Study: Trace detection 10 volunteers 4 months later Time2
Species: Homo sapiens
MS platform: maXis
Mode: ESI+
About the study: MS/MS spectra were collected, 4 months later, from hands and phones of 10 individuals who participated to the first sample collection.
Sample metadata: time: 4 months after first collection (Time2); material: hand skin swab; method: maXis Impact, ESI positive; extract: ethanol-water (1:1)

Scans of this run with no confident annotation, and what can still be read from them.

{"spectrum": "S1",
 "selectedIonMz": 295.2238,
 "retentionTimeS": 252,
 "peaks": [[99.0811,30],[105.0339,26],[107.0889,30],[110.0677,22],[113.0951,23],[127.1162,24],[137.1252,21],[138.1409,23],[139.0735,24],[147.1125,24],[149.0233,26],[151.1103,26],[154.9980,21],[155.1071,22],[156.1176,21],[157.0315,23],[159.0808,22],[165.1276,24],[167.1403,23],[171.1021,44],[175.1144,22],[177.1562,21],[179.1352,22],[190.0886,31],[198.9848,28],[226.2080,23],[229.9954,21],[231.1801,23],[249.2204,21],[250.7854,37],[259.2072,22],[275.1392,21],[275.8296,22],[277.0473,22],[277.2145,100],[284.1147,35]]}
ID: Best ion formula, uncertain: C18H31O3+. Much of the strong signal is not assigned to this ion.

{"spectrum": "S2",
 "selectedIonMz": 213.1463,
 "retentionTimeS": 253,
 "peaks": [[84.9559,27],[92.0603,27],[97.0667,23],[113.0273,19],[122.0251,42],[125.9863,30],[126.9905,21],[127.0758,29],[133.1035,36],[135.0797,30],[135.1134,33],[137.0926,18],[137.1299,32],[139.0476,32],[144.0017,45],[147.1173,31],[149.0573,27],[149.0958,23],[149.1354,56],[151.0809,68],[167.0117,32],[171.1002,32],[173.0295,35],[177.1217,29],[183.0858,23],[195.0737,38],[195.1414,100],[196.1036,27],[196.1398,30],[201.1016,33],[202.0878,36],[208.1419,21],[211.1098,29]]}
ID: Best ion formula, uncertain: C12H21O3+. This ion alone may not settle the call. Much of the strong signal is not assigned to this ion.

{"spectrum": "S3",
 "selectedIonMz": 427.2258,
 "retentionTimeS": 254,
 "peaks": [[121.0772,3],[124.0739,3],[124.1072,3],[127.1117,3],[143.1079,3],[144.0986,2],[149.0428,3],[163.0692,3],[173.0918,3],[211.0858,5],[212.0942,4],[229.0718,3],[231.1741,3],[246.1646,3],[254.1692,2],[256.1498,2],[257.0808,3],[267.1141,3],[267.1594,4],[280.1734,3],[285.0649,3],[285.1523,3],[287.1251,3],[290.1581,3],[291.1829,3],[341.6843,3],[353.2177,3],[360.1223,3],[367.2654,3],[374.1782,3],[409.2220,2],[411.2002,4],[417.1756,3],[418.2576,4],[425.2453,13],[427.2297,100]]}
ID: Best ion formula, uncertain: C20H36NaO8+. This ion alone may not settle the call.

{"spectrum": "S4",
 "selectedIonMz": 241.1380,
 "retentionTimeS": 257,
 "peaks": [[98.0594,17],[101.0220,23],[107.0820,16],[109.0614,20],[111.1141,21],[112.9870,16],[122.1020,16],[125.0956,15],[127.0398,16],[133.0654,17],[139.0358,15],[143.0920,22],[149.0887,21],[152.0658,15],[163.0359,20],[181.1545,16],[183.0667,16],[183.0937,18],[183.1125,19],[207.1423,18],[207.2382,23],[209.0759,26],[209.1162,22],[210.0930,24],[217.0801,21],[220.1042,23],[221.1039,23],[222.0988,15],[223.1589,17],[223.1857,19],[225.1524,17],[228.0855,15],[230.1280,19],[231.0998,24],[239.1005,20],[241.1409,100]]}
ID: Composition C11H22NaO4+; not identified further. This ion alone may not settle the call. Much of the strong signal is not assigned to this ion.

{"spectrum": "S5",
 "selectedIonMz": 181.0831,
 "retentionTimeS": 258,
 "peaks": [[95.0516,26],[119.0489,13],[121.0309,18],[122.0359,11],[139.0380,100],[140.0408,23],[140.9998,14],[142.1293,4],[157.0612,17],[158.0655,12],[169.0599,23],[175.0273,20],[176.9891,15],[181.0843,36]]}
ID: [M+H]+ of C10H12O3; best candidate, uncertain: Propylparaben, CCCOC(=O)c1ccc(O)cc1.

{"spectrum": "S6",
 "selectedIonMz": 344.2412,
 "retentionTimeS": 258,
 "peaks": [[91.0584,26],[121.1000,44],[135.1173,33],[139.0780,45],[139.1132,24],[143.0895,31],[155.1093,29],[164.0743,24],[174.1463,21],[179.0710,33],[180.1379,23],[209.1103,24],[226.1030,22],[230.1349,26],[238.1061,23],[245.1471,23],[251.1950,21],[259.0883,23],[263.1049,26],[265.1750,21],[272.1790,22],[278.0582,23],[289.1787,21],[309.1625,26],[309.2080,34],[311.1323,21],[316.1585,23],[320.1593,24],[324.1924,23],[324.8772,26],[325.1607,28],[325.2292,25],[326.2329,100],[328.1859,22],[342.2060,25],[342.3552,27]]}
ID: Best ion formula, uncertain: C18H34NO5+. This scan alone may not settle the call. Much of the strong signal is not assigned to this ion.

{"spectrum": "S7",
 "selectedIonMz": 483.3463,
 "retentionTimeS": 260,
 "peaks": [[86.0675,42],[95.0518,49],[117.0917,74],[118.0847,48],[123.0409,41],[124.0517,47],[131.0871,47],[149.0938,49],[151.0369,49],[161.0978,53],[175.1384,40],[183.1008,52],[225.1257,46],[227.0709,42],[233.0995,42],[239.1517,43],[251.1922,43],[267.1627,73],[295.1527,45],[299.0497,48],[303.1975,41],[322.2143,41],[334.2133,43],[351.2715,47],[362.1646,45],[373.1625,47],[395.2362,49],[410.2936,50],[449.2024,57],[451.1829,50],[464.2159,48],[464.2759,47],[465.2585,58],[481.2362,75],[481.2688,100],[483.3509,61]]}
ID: Best ion formula, uncertain: C24H51O9+. This scan alone may not settle the call. Much of the strong signal is not assigned to this ion.

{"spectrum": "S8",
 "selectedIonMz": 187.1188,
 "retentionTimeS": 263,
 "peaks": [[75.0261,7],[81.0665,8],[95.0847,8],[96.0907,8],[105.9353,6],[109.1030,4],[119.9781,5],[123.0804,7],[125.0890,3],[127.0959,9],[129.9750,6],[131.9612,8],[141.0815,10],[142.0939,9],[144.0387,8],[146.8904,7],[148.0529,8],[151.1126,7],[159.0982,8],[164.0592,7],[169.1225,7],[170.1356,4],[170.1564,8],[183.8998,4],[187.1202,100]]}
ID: Composition C10H16N2Na+; not identified further. This ion alone may not settle the call.

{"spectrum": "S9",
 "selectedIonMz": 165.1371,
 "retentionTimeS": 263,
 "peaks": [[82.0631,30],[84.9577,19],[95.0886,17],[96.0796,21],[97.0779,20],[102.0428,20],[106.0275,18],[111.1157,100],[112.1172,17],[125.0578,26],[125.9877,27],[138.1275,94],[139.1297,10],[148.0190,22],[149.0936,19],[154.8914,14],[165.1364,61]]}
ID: Best ion formula, uncertain: C10H17N2+. This scan alone may not settle the call.

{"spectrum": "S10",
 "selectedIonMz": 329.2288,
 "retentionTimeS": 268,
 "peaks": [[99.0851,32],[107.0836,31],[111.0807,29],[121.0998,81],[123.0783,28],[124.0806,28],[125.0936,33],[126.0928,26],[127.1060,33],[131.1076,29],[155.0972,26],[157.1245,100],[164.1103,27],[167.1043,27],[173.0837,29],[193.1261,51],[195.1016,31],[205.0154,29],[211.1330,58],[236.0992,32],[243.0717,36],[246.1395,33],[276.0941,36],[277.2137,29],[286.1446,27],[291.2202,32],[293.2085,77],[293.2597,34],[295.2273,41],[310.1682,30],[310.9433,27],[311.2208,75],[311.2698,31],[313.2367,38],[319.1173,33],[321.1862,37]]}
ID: Best ion formula, uncertain: C18H33O5+. This scan alone may not settle the call. Much of the strong signal is not assigned to this ion.

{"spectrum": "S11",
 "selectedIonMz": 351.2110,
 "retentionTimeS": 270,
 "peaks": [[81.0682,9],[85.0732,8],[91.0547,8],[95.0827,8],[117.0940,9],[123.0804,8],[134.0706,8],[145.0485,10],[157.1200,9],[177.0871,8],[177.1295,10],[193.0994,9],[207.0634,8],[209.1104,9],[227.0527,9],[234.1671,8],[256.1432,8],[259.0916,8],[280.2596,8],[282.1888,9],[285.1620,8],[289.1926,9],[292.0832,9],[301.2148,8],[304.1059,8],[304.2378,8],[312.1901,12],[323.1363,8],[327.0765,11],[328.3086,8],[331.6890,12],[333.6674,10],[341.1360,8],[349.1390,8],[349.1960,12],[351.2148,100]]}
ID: Best ion formula, uncertain: C18H32NaO5+. This ion alone may not settle the call.

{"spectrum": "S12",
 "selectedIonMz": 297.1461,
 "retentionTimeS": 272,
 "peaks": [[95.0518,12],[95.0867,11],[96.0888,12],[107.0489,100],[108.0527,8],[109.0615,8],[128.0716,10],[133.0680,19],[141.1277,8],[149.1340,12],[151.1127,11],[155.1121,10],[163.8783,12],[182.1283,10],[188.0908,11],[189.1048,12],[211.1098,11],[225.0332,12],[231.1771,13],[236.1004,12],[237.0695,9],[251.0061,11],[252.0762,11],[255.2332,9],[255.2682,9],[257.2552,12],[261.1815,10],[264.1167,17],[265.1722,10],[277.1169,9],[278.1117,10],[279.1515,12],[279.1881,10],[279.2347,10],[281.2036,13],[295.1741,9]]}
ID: Best ion formula, uncertain: C19H21O3+. This scan alone may not settle the call.

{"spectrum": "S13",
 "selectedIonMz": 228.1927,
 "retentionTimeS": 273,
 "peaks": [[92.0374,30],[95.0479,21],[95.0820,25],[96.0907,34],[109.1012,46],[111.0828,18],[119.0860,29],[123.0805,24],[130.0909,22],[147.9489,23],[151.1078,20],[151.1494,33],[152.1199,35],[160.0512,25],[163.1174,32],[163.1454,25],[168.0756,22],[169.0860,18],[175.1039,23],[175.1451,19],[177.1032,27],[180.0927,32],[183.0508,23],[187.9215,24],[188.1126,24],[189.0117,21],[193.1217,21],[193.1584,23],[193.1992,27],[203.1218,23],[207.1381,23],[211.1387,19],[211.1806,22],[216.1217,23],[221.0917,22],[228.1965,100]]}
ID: Best ion formula, uncertain: C13H26NO2+. This scan alone may not settle the call. Much of the strong signal is not assigned to this ion.

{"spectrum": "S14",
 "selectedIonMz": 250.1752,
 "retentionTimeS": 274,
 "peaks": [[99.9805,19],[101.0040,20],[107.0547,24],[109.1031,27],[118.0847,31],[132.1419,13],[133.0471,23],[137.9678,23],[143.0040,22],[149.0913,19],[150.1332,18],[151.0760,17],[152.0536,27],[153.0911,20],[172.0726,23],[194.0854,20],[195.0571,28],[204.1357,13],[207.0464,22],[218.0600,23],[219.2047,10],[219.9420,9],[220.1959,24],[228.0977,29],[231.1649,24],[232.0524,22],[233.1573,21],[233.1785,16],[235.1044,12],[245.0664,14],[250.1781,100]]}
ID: Best ion formula, uncertain: C13H25NNaO2+. This ion alone may not settle the call. Much of the strong signal is not assigned to this ion.

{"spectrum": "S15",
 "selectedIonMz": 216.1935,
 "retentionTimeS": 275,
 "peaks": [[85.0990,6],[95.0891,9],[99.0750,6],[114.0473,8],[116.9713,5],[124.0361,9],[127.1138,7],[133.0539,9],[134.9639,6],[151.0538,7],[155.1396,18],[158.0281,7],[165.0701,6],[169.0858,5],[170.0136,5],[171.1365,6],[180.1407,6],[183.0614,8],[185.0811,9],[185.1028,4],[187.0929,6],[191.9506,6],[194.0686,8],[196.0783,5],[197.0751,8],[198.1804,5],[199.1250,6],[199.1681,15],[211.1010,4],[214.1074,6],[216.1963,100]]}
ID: Best ion formula, uncertain: C12H26NO2+. This scan alone may not settle the call.

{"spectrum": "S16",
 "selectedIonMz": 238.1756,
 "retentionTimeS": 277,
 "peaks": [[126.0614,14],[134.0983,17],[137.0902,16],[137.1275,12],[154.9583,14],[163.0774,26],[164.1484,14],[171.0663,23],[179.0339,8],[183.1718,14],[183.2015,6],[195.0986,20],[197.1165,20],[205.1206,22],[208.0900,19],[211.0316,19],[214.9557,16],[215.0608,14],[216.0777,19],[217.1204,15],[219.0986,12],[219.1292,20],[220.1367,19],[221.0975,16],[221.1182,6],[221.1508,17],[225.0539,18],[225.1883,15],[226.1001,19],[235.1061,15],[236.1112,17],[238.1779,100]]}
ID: Best ion formula, uncertain: C12H25NNaO2+. This ion alone may not settle the call. Much of the strong signal is not assigned to this ion.
